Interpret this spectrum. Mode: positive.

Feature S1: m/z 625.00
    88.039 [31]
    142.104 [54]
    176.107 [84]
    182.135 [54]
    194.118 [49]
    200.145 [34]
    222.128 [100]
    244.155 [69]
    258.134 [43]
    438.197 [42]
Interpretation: Likely inorganic or metal-containing ion. This scan alone may not settle the call. (p = 0.78). Observed at 133 s.

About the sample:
Source given for the study: cover crops
Run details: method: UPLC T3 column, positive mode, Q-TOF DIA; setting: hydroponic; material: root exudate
Data set: CoverCrop RootExudates LCMS/MS DIA
MassIVE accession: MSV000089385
